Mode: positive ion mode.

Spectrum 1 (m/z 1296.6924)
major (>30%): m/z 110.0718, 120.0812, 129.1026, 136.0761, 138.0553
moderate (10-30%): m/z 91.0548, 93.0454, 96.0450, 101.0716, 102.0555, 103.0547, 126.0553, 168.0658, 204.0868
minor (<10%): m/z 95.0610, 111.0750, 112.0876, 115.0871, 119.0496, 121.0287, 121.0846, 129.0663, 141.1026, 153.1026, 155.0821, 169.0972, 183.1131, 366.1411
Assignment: By mass alone: 155.0821 C7H11N2O2+, 138.0553 C7H8NO2+, 136.0761 C8H10NO+, 129.1026 C6H13N2O+, 129.0663 C5H9N2O2+, 126.0553 C6H8NO2+, 120.0812 C8H10N+, 115.0871 C5H11N2O+, 112.0876 C5H10N3+, 110.0718 C5H8N3+, 103.0547 C8H7+, 102.0555 C4H8NO2+, 101.0716 C4H9N2O+, 96.0450 C5H6NO+, 95.0610 C5H7N2+, 93.0454 C5H5N2+, 91.0548 C7H7+. Possible markers: 136.0761 (tyrosine immonium), 120.0812 (phenylalanine immonium), 110.0718 (histidine immonium). Retention time: 2.6 min.

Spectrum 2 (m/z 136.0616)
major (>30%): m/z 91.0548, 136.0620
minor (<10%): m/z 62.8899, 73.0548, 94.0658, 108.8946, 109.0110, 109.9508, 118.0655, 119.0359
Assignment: The ion is C5H6N5+. Retention time: 2.6 min.

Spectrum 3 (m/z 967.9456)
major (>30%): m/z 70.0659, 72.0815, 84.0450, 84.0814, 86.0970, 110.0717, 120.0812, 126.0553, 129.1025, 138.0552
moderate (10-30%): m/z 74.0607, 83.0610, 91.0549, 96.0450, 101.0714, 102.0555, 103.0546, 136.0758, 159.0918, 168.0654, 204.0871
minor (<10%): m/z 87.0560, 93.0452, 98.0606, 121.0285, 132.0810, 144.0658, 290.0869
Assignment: By mass alone: 159.0918 C10H11N2+, 144.0658 C6H10NO3+, 132.0810 C9H10N+, 126.0553 C6H8NO2+, 120.0812 C8H10N+, 110.0717 C5H8N3+, 103.0546 C8H7+, 102.0555 C4H8NO2+, 101.0714 C4H9N2O+, 98.0606 C5H8NO+, 96.0450 C5H6NO+, 93.0452 C5H5N2+, 91.0549 C7H7+, 87.0560 C3H7N2O+, 86.0970 C5H12N+, 84.0814 C5H10N+, 84.0450 C4H6NO+, 83.0610 C4H7N2+, 74.0607 C3H8NO+, 72.0815 C4H10N+, 70.0659 C4H8N+. Possible markers: 120.0812 (phenylalanine immonium), 110.0717 (histidine immonium), 86.0970 (leucine or isoleucine immonium). Retention time: 2.6 min.

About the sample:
Acquired on: Q Exactive Plus
Method: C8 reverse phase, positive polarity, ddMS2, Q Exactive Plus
Run type: blank
Title: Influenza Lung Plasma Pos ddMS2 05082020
